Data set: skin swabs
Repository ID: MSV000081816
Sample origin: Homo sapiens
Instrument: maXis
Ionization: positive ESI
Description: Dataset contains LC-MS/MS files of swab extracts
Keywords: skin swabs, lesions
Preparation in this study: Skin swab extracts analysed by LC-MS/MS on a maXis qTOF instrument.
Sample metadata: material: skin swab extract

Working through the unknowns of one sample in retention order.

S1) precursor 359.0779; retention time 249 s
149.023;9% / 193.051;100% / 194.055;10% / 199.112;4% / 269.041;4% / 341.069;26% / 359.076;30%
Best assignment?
Peaks explained: 341.069 C18H13O7+, 193.051 C10H9O4+, 149.023 C8H5O3+. Likely formula C18H14O8 ([M+H]+, ion C18H15O8+). Estimated probability 0.80.
Chance of each structure for C18H14O8 [M+H]+: O=C(OCCOC(=O)c1ccc2c(c1)OCO2)c1ccc2c(c1)OCO2, p=0.15; O=C(O)c1ccccc1C(=O)OCCOC(=O)c1ccccc1C(=O)O, p=0.13; 4-[2-(4-carboxybenzoyl)oxyethoxycarbonyl]benzoic acid, O=C(O)c1ccc(C(=O)OCCOC(=O)c2ccc(C(=O)O)cc2)cc1, p=0.11; 3-[2-(3-carboxybenzoyl)oxyethoxycarbonyl]benzoic acid, O=C(O)c1cccc(C(=O)OCCOC(=O)c2cccc(C(=O)O)c2)c1, p=0.05; none of these, p=0.56

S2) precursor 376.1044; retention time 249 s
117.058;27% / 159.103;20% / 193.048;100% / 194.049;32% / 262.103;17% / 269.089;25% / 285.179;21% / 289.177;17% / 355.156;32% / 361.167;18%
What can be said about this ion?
Ion formula probably C18H18NO8+. Another ion of the same compound would help confirm this.

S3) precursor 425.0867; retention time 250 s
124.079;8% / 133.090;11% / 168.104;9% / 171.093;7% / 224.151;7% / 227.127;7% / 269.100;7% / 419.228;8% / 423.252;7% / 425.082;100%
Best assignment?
Composition C20H18NaO9+; not identified further. Another ion of the same compound would help confirm this.

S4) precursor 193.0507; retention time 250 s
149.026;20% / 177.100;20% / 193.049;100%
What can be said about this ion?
Composition C10H9O4+; not identified further. This scan alone may not settle the call.

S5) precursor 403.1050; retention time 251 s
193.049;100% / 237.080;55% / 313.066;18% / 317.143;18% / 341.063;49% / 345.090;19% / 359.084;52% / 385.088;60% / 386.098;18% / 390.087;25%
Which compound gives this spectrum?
Composition C20H19O9+; not identified further. This scan alone may not settle the call.

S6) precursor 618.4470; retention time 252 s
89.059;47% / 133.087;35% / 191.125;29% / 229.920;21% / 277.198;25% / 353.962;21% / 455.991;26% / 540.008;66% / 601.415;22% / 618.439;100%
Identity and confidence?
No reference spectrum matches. No formula scored well. Fragments with one fitting formula: 89.059 C4H9O2+. Often a marker: 89.059 (polyethylene glycol unit); isomers are possible.

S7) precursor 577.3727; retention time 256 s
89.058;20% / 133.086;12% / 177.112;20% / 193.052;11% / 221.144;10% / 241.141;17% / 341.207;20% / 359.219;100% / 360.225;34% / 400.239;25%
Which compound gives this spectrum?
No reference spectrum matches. No formula scored well. Fragments with one fitting formula: 89.058 C4H9O2+. Often a marker: 89.058 (polyethylene glycol unit); isomers are possible.

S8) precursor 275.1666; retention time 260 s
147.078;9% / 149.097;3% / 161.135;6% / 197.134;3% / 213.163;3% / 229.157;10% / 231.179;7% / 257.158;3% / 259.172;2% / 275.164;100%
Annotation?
Ion formula probably C17H23O3+.

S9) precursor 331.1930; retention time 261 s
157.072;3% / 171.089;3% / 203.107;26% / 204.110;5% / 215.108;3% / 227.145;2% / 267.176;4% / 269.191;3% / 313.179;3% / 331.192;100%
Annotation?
Likely formula C20H26O4 ([M+H]+, ion C20H27O4+). Estimated probability 0.81.

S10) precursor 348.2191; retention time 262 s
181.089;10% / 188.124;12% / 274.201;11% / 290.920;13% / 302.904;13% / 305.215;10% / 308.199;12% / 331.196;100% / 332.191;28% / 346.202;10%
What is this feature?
Ion formula probably C20H30NO4+. This scan alone may not settle the call.

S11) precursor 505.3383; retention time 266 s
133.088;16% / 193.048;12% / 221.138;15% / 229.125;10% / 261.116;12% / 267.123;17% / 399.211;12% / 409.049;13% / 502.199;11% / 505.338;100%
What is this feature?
Ion formula probably C24H50NaO9+. Another ion of the same compound would help confirm this.

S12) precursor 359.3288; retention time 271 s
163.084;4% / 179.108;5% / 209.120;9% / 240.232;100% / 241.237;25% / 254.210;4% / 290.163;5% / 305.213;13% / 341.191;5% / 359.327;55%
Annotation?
[M]+ of C20H43N2O3; a weak lead is CCCCCCCCCCCC(=O)NCCC[N+](C)(C)CC(O)CO or something close to it. This scan alone may not settle the call. Estimated probability 0.65.
Chance of each structure for C20H43N2O3 [M]+: CCCCCCCCCCCC(=O)NCCC[N+](C)(C)CC(O)CO, p=0.65; none of these, p=0.35

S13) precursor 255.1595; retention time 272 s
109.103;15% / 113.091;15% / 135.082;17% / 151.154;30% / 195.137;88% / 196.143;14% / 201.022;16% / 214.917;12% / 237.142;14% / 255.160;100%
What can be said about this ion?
Ion formula probably C14H23O4+. This scan alone may not settle the call.

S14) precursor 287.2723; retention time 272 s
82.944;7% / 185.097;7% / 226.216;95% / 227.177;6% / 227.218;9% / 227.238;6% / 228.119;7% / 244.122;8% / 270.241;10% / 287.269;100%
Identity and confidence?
Ion formula probably C16H35N2O2+. This scan alone may not settle the call. Estimated probability 0.70.

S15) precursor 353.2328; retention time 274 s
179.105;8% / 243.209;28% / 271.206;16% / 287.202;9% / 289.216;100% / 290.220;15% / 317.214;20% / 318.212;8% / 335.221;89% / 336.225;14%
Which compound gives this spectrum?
Likely formula C20H32O5 ([M+H]+, ion C20H33O5+). Estimated probability 0.87.

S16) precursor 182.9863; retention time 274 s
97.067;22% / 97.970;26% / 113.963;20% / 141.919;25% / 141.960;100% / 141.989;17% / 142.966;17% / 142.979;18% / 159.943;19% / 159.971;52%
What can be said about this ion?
Reads as inorganic or metal-containing ion. Estimated probability 0.80.

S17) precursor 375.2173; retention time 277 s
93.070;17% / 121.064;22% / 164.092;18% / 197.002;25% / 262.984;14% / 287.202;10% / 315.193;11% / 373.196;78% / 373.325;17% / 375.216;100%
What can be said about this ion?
Ion formula probably C20H32NaO5+. Another ion of the same compound would help confirm this.

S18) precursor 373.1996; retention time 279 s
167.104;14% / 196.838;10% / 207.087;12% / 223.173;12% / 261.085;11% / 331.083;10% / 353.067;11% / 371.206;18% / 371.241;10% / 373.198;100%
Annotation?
Composition C20H30NaO5+; not identified further. Another ion of the same compound would help confirm this.

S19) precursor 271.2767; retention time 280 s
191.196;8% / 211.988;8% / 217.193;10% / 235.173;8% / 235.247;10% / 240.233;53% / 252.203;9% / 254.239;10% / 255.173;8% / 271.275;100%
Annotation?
Ion formula probably C16H35N2O+. This scan alone may not settle the call.

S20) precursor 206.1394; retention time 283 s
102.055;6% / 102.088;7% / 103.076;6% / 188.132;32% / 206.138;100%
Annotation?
Fragment formulas: 103.076 C5H11O2+, 102.055 C4H8NO2+. Likely formula C9H19NO4 ([M+H]+, ion C9H20NO4+).

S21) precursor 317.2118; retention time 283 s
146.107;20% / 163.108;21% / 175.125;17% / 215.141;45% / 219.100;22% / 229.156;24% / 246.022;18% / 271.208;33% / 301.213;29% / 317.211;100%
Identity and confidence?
Likely formula C20H28O3 ([M+H]+, ion C20H29O3+).

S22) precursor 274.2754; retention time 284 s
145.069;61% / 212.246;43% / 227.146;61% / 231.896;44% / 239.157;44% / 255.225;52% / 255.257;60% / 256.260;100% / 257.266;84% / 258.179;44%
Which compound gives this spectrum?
Composition C16H36NO2+; not identified further. This scan alone may not settle the call.

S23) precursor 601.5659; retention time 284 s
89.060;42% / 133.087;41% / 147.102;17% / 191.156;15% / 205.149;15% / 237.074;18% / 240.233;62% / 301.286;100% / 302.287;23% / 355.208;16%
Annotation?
Ion formula probably C34H73N4O4+. This scan alone may not settle the call. Estimated probability 0.86.

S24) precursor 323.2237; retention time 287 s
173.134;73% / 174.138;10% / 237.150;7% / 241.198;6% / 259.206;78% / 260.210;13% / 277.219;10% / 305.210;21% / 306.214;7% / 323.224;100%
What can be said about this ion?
Peaks explained: 305.210 C19H29O3+, 277.219 C18H29O2+, 259.206 C18H27O+, 237.150 C14H21O3+. Ion formula probably C19H31O4+. Estimated probability 0.79.

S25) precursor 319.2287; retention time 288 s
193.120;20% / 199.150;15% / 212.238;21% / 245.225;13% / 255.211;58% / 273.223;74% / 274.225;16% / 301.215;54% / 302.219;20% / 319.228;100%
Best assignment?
Peaks explained: 301.215 C20H29O2+, 273.223 C19H29O+, 255.211 C19H27+, 193.120 C12H17O2+. Ion formula probably C20H31O3+. Estimated probability 0.80.
Chance of each structure for C20H30O3 [M+H]+: Isosteviol, CC12CCC3C(CCC4C(C)(C(=O)O)CCCC34C)(CC1=O)C2, p=0.18; none of these, p=0.82

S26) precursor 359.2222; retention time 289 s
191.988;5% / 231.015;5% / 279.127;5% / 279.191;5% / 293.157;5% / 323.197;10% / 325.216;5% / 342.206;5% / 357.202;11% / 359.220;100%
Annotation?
Ion formula probably C20H32NaO4+. This scan alone may not settle the call.

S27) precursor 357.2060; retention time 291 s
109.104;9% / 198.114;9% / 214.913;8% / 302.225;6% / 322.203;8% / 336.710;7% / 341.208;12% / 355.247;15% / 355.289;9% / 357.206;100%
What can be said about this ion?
Composition C20H30NaO4+; not identified further. Another ion of the same compound would help confirm this.

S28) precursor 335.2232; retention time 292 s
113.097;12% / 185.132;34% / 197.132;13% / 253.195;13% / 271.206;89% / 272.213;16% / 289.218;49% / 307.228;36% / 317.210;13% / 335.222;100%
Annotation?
Main product ions: 317.210 C20H29O3+, 307.228 C19H31O3+, 289.218 C19H29O2+, 271.206 C19H27O+, 253.195 C19H25+, 185.132 C14H17+. Likely formula C20H30O4 ([M+H]+, ion C20H31O4+). Estimated probability 0.75.
Chance of each structure for C20H30O4 [M+H]+: CC(C)C12CCC3(CCC4C(C)(C(=O)O)CCCC4(C)C3=O)C1O2, p=0.06; CC(C)C(=O)CCC1C(C=O)=CCC2C(C)(C(=O)O)CCCC12C, p=0.04; none of these, p=0.90

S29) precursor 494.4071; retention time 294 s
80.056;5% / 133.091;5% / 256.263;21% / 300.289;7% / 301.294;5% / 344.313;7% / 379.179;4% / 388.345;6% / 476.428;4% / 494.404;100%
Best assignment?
Ion formula probably C26H56NO7+. This scan alone may not settle the call.

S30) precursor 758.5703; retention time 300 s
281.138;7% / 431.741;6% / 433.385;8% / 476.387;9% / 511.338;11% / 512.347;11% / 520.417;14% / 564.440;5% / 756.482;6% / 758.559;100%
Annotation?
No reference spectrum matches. Formula candidates: C42H81NO8P+, score 0.15.

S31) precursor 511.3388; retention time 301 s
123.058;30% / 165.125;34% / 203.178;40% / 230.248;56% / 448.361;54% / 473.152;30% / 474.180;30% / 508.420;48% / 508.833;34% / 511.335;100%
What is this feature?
Ion formula probably C30H48NaO5+. Another ion of the same compound would help confirm this. Much of the strong signal is not assigned to this ion.

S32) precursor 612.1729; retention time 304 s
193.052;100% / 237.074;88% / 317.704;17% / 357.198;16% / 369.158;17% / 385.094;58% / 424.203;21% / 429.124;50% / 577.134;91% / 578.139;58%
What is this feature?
Peaks explained: 577.134 C30H25O12+, 237.074 C12H13O5+. Ion formula probably C30H30NO13+. Estimated probability 0.78.

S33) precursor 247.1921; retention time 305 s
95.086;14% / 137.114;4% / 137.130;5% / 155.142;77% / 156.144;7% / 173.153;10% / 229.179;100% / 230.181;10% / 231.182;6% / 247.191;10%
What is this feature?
A weak lead: MG 10:0, C13H26O4, [M+H]+. Estimated probability 0.70.

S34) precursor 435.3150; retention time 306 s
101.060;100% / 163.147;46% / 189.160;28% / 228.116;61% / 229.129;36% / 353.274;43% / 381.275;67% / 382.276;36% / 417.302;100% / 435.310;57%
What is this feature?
Ion formula probably C26H43O5+. This scan alone may not settle the call. Estimated probability 0.86.
